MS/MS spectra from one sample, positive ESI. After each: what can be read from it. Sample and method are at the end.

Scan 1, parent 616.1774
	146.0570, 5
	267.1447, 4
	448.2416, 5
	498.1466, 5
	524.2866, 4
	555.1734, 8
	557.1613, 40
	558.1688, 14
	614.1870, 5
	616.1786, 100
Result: Not annotated. Elutes at 5.6 min.

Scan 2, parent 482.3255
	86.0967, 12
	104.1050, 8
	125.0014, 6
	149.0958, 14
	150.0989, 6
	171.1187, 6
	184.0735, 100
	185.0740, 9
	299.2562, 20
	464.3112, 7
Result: Small ions: 149.0958 C10H13O+, 86.0967 C5H12N+. Elutes at 6.2 min.

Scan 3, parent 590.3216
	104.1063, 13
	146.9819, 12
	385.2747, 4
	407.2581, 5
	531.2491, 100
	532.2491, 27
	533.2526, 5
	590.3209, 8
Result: A weak lead: LPC 22:6, C30H50NO7P, [M+Na]+. Confidence 0.63. Elutes at 6.3 min.
Peak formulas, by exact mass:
- 104.1063: C5H14NO+
- 146.9819: C2H5NaO4P+
- 407.2581: C27H35O3+
- 531.2491: C27H41NaO7P+ (C3H9N lost)
- 590.3209: C30H50NNaO7P+ (precursor)

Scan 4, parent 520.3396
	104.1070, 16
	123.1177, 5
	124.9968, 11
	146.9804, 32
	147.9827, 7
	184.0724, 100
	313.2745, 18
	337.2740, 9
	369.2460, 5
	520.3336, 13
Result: A weak lead: LPC 18:2, C26H50NO7P, [M+H]+. Confidence 0.66. Elutes at 6.4 min.
Peak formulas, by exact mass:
- 104.1070: C5H14NO+
- 184.0724: C5H15NO4P+
- 337.2740: C21H37O3+
- 520.3336: C26H51NO7P+ (precursor)

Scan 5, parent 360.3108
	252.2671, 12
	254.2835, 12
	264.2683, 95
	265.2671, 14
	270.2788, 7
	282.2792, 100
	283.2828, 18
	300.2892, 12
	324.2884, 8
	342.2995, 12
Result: A weak lead: Cer 20:0;O3, C20H41NO4, [M+H]+. Confidence 0.69. Elutes at 6.6 min.
Peak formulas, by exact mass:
- 252.2671: C17H34N+
- 254.2835: C17H36N+
- 264.2683: C18H34N+ (C2H8O4 lost)
- 270.2788: C17H36NO+ (C3H6O3 lost)
- 282.2792: C18H36NO+ (C2H6O3 lost)
- 300.2892: C18H38NO2+ (C2H4O2 lost)
- 324.2884: C20H38NO2+ (2 H2O lost)
- 342.2995: C20H40NO3+ (H2O lost)

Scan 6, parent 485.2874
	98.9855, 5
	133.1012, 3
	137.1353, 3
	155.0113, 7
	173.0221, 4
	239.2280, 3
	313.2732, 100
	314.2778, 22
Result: Probably LPG 16:0, C22H45O9P, as [M+H]+. This scan alone may not settle the call. Confidence 0.71. Elutes at 6.9 min.
Peak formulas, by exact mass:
- 313.2732: C19H37O3+

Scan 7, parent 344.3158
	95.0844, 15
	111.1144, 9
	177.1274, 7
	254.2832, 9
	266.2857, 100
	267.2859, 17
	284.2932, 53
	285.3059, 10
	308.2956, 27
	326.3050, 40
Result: The ion is C20H42NO3+. This scan alone may not settle the call. Elutes at 7.2 min.

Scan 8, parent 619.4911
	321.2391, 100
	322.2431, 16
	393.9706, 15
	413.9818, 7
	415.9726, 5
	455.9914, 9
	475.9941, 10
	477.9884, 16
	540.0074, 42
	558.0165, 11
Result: The ion is C36H68NaO6+. Much of the strong signal is not assigned to this ion. Elutes at 7.3 min.

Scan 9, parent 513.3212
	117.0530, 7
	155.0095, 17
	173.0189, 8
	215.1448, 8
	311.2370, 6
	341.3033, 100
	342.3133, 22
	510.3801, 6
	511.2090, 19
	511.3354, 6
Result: Ion formula probably C28H49O6S+. This scan alone may not settle the call. Confidence 0.72. Elutes at 7.5 min.
Peak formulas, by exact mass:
- 341.3033: C21H41O3+

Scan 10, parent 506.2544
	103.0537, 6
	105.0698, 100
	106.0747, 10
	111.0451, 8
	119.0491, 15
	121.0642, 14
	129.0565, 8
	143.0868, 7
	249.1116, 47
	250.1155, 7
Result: [M+NH4]+ of C30H32O6; a weak lead is Cc1ccc(C2OCC(C3OC(c4ccc(C)cc4)OC4COC(c5ccc(C)cc5)OC43)O2)cc1 or something close to it. Confidence 0.51. Elutes at 7.5 min.
Peak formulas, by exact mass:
- 103.0537: C8H7+
- 105.0698: C8H9+
- 119.0491: C8H7O+
- 121.0642: C8H9O+
- 249.1116: C14H17O4+
Possible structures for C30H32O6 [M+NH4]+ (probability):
- Cc1ccc(C2OCC(C3OC(c4ccc(C)cc4)OC4COC(c5ccc(C)cc5)OC43)O2)cc1, p=19%
- none of these, p=81%

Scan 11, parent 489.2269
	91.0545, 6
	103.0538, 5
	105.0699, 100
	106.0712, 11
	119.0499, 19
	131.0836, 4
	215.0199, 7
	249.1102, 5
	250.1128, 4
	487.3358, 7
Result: Ion formula probably C30H33O6+. Another ion of the same compound would help confirm this. Confidence 0.82. Elutes at 7.5 min.
Peak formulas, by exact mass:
- 91.0545: C7H7+
- 103.0538: C8H7+
- 105.0699: C8H9+
- 119.0499: C8H7O+

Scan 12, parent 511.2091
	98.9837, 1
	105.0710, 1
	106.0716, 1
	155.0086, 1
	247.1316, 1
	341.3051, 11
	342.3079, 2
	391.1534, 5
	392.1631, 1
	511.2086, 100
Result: Ion formula probably C30H32NaO6+. Another ion of the same compound would help confirm this. Elutes at 7.5 min.

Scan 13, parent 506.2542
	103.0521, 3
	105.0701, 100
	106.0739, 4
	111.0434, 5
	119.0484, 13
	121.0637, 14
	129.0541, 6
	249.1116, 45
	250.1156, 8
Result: [M+NH4]+ of C30H32O6; a weak lead is Cc1ccc(C2OCC(C3OC(c4ccc(C)cc4)OC4COC(c5ccc(C)cc5)OC43)O2)cc1 or something close to it. Confidence 0.51. Elutes at 7.5 min.
Peak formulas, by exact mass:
- 105.0701: C8H9+
- 111.0434: C6H7O2+
- 119.0484: C8H7O+
- 121.0637: C8H9O+
- 129.0541: C6H9O3+
- 249.1116: C14H17O4+
Possible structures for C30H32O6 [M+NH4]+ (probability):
- Cc1ccc(C2OCC(C3OC(c4ccc(C)cc4)OC4COC(c5ccc(C)cc5)OC43)O2)cc1, p=19%
- none of these, p=81%

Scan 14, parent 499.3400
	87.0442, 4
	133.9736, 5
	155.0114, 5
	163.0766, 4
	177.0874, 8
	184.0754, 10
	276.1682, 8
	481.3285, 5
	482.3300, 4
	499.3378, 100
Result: Precursor loses H2O to 481.3285. Small ions: 87.0442 C4H7O2+. Elutes at 7.9 min.

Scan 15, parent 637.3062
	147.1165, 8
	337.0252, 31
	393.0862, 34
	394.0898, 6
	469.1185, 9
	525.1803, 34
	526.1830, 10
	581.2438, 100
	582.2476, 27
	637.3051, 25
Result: Ion formula probably C33H51O8P2+. Confidence 0.58. Elutes at 8.1 min.
Peak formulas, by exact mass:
- 147.1165: C11H15+
- 337.0252: C18H10O5P+
- 393.0862: C15H23O8P2+
- 469.1185: C21H27O8P2+
- 525.1803: C25H35O8P2+
- 581.2438: C29H43O8P2+ (C4H8 lost)
- 637.3051: C33H51O8P2+ (precursor)
Possible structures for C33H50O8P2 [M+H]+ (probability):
- CC(C)(C)c1ccc(OP2(=O)OCC3(CO2)COP(=O)(Oc2ccc(C(C)(C)C)cc2C(C)(C)C)OC3)c(C(C)(C)C)c1, p=47%
- none of these, p=53%

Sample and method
Species: Mus musculus
MS platform: impact
Health: healthy
Material: caecum tissue
Method: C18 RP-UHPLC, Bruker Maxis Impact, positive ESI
Extract: methanol-water (1:1)
Title: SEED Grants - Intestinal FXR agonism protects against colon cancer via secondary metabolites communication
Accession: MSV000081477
